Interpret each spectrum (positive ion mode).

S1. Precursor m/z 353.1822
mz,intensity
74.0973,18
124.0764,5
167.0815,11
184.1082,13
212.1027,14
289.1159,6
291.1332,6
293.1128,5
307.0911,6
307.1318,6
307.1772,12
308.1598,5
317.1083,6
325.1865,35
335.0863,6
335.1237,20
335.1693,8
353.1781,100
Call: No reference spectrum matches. No confident formula. Losses from the precursor: CH2O2 to 307.1772. Low-mass fragments fit 124.0764 C7H10NO+. RT 1.5 min.

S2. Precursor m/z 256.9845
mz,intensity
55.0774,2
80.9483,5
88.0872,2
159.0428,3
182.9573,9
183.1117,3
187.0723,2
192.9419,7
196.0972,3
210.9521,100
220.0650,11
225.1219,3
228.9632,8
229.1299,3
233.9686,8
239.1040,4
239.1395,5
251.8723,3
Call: Likely inorganic or metal-containing ion. Estimated probability 0.80. RT 1.0 min.

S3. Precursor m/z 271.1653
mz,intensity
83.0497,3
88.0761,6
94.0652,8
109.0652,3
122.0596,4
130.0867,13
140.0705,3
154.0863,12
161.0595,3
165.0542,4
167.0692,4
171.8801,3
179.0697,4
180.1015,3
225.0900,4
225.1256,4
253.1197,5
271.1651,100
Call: Best ion formula, uncertain: C13H23N2O4+. Another ion of the same compound would help confirm this. Estimated probability 0.88. RT 2.1 min.
Assigned peaks: 271.1651 precursor; 180.1015 C10H14NO2+; 161.0595 C10H9O2+; 154.0863 C8H12NO2+; 140.0705 C7H10NO2+; 130.0867 C6H12NO2+; 122.0596 C7H8NO+; 109.0652 C7H9O+; 94.0652 C6H8N+; 88.0761 C4H10NO+; 83.0497 C5H7O+

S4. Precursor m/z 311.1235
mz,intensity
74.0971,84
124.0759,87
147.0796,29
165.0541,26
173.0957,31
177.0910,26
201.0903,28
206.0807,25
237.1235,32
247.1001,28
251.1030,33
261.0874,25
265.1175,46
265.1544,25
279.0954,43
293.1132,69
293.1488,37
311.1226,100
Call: Ion formula C14H19N2O6+; adduct and structure open. This scan alone may not settle the call. Estimated probability 0.95. RT 2.2 min.
Assigned peaks: 311.1226 precursor; 293.1132 C14H17N2O5+; 261.0874 C13H13N2O4+; 251.1030 C12H15N2O4+; 237.1235 C12H17N2O3+; 177.0910 C11H13O2+; 173.0957 C12H13O+; 165.0541 C9H9O3+; 124.0759 C7H10NO+; 74.0971 C4H12N+

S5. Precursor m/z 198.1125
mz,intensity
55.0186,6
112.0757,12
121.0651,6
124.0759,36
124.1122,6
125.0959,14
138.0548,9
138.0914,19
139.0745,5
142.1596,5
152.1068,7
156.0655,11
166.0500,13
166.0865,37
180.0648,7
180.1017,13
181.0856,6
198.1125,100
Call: Ion formula C10H16NO3+; adduct and structure open. This scan alone may not settle the call. Estimated probability 0.98. RT 2.4 min.
Assigned peaks: 198.1125 precursor; 181.0856 C10H13O3+; 180.1017 C10H14NO2+; 166.0865 C9H12NO2+; 156.0655 C7H10NO3+; 152.1068 C9H14NO+; 138.0914 C8H12NO+; 138.0548 C7H8NO2+; 125.0959 C8H13O+; 124.1122 C8H14N+; 124.0759 C7H10NO+; 121.0651 C8H9O+; 112.0757 C6H10NO+; 55.0186 C3H3O+

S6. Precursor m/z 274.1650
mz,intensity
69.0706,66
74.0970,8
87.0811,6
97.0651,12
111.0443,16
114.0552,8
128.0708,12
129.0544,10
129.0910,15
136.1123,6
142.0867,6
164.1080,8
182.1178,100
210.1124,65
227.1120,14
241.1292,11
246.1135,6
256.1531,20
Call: Best ion formula, uncertain: C13H24NO5+. Estimated probability 0.84. RT 2.1 min.
Assigned peaks: 210.1124 C11H16NO3+; 182.1178 C10H16NO2+; 164.1080 C10H14NO+; 142.0867 C7H12NO2+; 136.1123 C9H14N+; 129.0910 C7H13O2+; 129.0544 C6H9O3+; 128.0708 C6H10NO2+; 114.0552 C5H8NO2+; 111.0443 C6H7O2+; 97.0651 C6H9O+; 87.0811 C5H11O+; 74.0970 C4H12N+; 69.0706 C5H9+
Ranked candidates for C13H23NO5 [M+H]+: CCOC(=O)CC(=O)CN(C)CC1(O)CCOCC1: 7%; CCOC(=O)C(CCO)N1CC(CCCO)CC1=O (in silico): 4%; COC(=O)C(C)=C(OCC(O)CO)N1CCCCC1: 4%; none of these: 85%

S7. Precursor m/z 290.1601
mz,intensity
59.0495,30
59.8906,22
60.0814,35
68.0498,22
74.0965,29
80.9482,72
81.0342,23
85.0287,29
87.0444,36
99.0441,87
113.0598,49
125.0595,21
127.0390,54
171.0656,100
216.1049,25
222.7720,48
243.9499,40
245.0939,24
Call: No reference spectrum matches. No confident formula. Low-mass fragments fit 171.0656 C8H11O4+, 127.0390 C6H7O3+, 113.0598 C6H9O2+, 99.0441 C5H7O2+, 87.0444 C4H7O2+, 85.0287 C4H5O2+, 81.0342 C5H5O+, 74.0965 C4H12N+, 68.0498 C4H6N+, 60.0814 C3H10N+, 59.0495 C3H7O+. Possible markers: 85.0287 (the acylcarnitine marker). RT 1.0 min.

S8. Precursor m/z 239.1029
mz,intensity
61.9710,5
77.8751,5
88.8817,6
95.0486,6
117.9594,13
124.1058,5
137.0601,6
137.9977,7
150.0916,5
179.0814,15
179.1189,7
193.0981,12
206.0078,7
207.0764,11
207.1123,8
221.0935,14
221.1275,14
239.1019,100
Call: Best ion formula, uncertain: C11H15N2O4+. Estimated probability 0.69. RT 1.2 min.
Assigned peaks: 239.1019 precursor; 221.0935 C11H13N2O3+; 207.0764 C10H11N2O3+; 193.0981 C10H13N2O2+; 179.0814 C9H11N2O2+; 150.0916 C9H12NO+; 137.0601 C8H9O2+; 95.0486 C6H7O+

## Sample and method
Source given for the study: environmental samples
Instrument: Q Exactive
Sample: method: LC-MS/MS positive mode, Q Exactive; setting: CTD cast seawater; material: seawater dissolved organic matter (PPL extract)
Study: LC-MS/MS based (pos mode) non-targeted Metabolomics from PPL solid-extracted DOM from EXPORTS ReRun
